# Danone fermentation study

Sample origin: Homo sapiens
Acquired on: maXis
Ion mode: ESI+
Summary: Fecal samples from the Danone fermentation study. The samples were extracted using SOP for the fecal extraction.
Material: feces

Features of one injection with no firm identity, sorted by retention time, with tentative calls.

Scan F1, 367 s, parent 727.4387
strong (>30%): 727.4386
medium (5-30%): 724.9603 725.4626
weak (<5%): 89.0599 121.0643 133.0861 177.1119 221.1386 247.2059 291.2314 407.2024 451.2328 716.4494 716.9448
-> Low-mass fragments fit 133.0861 C6H13O3+, 89.0599 C4H9O2+. Often a marker: 133.0861 (polyethylene glycol unit); isomers are possible.

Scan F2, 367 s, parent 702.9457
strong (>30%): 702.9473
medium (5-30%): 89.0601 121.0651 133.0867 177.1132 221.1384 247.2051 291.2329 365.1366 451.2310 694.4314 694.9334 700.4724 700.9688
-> Low-mass fragments fit 133.0867 C6H13O3+, 121.0651 C8H9O+, 89.0601 C4H9O2+. Often a marker: 133.0867 (polyethylene glycol unit), 89.0601 (polyethylene glycol unit); isomers are possible.

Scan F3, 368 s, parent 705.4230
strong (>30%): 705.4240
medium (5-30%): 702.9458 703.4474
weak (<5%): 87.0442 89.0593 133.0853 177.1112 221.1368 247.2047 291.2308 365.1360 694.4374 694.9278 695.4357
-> Low-mass fragments fit 89.0593 C4H9O2+, 87.0442 C4H7O2+. Often a marker: 89.0593 (polyethylene glycol unit); isomers are possible.

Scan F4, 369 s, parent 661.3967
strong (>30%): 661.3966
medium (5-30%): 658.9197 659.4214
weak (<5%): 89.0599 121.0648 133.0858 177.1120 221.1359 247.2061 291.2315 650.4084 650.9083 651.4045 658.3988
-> Best ion formula, uncertain: C30H61O15+.

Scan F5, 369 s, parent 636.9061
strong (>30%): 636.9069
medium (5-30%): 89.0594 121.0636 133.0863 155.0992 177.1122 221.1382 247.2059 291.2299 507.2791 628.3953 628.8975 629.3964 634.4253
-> Low-mass fragments fit 133.0863 C6H13O3+, 89.0594 C4H9O2+. Often a marker: 133.0863 (polyethylene glycol unit), 89.0594 (polyethylene glycol unit); isomers are possible.

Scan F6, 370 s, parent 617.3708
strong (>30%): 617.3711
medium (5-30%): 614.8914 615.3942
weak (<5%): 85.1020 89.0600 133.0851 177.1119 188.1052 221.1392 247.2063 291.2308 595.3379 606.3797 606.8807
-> Low-mass fragments fit 89.0600 C4H9O2+, 85.1020 C6H13+. Often a marker: 89.0600 (polyethylene glycol unit); isomers are possible.

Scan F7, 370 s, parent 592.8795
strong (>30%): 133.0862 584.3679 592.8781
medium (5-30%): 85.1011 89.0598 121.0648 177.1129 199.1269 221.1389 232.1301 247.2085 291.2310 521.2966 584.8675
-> Low-mass fragments fit 133.0862 C6H13O3+, 121.0648 C8H9O+, 89.0598 C4H9O2+, 85.1011 C6H13+. Often a marker: 133.0862 (polyethylene glycol unit), 89.0598 (polyethylene glycol unit); isomers are possible.

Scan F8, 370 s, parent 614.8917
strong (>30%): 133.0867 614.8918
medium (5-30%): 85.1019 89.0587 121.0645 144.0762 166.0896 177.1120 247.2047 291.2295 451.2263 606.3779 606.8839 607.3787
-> Low-mass fragments fit 144.0762 C5H10N3O2+, 133.0867 C6H13O3+, 89.0587 C4H9O2+, 85.1019 C6H13+. Often a marker: 133.0867 (polyethylene glycol unit), 89.0587 (polyethylene glycol unit); isomers are possible.

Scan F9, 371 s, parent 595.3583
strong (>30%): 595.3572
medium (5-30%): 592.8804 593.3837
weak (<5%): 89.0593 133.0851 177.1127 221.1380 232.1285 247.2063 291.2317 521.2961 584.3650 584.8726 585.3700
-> Low-mass fragments fit 89.0593 C4H9O2+. Often a marker: 89.0593 (polyethylene glycol unit); isomers are possible.

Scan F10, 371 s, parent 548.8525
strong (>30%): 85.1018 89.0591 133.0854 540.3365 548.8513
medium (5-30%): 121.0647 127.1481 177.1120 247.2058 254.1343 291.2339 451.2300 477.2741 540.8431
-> Low-mass fragments fit 127.1481 C9H19+, 121.0647 C8H9O+, 89.0591 C4H9O2+, 85.1018 C6H13+. Often a marker: 89.0591 (polyethylene glycol unit); isomers are possible.

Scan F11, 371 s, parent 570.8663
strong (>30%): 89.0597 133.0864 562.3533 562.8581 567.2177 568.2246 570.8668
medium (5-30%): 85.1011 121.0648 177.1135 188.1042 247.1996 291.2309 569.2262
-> Low-mass fragments fit 133.0864 C6H13O3+, 121.0648 C8H9O+, 89.0597 C4H9O2+, 85.1011 C6H13+. Often a marker: 133.0864 (polyethylene glycol unit), 89.0597 (polyethylene glycol unit); isomers are possible.

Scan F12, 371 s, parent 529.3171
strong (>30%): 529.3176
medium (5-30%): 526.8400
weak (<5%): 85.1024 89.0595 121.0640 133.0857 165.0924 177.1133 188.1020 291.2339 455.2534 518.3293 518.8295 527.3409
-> Best ion formula, uncertain: C31H45O7+. This scan alone may not settle the call.

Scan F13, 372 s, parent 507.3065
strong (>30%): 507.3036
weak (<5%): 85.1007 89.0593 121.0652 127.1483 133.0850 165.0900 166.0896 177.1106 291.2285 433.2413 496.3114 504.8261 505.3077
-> Low-mass fragments fit 127.1483 C9H19+, 121.0652 C8H9O+, 89.0593 C4H9O2+, 85.1007 C6H13+. Often a marker: 89.0593 (polyethylene glycol unit); isomers are possible.

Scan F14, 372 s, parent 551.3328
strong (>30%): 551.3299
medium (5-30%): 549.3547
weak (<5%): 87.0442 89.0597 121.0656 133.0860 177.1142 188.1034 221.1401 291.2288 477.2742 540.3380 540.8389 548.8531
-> Low-mass fragments fit 133.0860 C6H13O3+, 89.0597 C4H9O2+, 87.0442 C4H7O2+. Often a marker: 133.0860 (polyethylene glycol unit), 89.0597 (polyethylene glycol unit); isomers are possible.

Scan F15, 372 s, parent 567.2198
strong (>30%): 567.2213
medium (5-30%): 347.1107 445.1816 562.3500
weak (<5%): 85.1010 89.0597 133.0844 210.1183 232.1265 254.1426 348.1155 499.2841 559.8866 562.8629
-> Tentatively 10-Deacetylbaccatin III, CC(=O)OC12COC1CC(O)C1(C)C(=O)C(O)C3=C(C)C(O)CC(O)(C(OC(=O)c4ccccc4)C21)C3(C)C or a related isomer (C29H36O10, [M+Na]+).

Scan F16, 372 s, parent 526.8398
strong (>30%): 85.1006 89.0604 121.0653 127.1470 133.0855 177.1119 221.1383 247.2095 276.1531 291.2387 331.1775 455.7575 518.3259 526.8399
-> Low-mass fragments fit 121.0653 C8H9O+, 89.0604 C4H9O2+, 85.1006 C6H13+. Often a marker: 89.0604 (polyethylene glycol unit); isomers are possible.

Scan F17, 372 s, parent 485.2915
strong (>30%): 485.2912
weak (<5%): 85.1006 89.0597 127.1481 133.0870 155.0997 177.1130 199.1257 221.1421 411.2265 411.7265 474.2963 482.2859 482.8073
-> Low-mass fragments fit 127.1481 C9H19+, 89.0597 C4H9O2+, 85.1006 C6H13+. Often a marker: 89.0597 (polyethylene glycol unit); isomers are possible.

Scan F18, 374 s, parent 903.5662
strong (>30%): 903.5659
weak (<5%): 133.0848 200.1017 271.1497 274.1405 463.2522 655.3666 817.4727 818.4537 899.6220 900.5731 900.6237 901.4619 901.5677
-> Best ion formula, uncertain: C45H84NaO16+. This ion alone may not settle the call.

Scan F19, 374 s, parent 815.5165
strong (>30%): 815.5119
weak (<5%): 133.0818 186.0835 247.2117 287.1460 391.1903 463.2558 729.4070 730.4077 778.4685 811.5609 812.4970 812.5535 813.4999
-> Best ion formula, uncertain: C41H76NaO14+. This ion alone may not settle the call.

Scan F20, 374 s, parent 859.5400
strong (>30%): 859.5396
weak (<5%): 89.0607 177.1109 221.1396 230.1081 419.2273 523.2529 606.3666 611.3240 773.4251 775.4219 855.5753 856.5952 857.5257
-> Best ion formula, uncertain: C43H80NaO15+. This scan alone may not settle the call.

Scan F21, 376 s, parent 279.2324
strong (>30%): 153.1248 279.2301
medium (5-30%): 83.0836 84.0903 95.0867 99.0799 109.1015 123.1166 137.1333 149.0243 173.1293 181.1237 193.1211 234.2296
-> Ion formula C18H31O2+; adduct and structure open.

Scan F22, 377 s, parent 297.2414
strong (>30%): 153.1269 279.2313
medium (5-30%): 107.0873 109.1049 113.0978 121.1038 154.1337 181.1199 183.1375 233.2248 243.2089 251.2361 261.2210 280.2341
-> Likely formula C18H32O3 ([M+H]+, ion C18H33O3+).
Peaks: m/z 153.1269 C10H17O+; m/z 183.1375 C11H19O2+; m/z 233.2248 C17H29+ (loss of CH2O2 + H2O); m/z 251.2361 C17H31O+ (loss of CH2O2); m/z 261.2210 C18H29O+ (loss of 2 H2O); m/z 279.2313 C18H31O2+ (loss of H2O)

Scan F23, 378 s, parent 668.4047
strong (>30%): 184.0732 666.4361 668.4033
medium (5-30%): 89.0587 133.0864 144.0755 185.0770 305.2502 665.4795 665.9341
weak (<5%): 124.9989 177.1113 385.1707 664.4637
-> Low-mass fragments fit 133.0864 C6H13O3+, 89.0587 C4H9O2+.

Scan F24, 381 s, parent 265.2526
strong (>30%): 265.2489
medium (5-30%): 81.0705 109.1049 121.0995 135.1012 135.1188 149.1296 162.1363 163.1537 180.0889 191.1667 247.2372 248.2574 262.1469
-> Low-mass fragments fit 81.0705 C6H9+.

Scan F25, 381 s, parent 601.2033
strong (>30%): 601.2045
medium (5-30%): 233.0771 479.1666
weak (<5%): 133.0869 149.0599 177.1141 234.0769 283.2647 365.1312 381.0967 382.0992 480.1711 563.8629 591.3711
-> Best ion formula, uncertain: C32H34NaO10+. This scan alone may not settle the call.
Peaks: m/z 149.0599 C9H9O2+; m/z 233.0771 C11H14NaO4+; m/z 365.1312 C29H17+; m/z 381.0967 C21H17O7+; m/z 601.2045 C32H34NaO10+ (precursor)

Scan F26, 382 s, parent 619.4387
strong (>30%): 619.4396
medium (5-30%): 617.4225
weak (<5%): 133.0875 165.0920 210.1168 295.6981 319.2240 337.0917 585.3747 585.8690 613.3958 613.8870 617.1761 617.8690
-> Best ion formula, uncertain: C31H64NaO10+. This ion alone may not settle the call.

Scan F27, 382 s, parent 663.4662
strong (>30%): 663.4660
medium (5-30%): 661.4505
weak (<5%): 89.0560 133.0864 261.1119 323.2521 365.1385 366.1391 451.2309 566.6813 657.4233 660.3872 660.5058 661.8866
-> Best ion formula, uncertain: C33H68NaO11+. This ion alone may not settle the call.

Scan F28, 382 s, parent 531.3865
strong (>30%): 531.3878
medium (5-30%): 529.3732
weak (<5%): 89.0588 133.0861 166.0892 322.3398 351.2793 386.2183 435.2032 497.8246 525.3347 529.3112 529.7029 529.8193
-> Best ion formula, uncertain: C27H56NaO8+. This ion alone may not settle the call.

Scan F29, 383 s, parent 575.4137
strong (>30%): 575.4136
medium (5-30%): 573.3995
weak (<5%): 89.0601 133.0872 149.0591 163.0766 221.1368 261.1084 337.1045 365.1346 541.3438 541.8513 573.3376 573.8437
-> Best ion formula, uncertain: C29H60NaO9+. This ion alone may not settle the call.
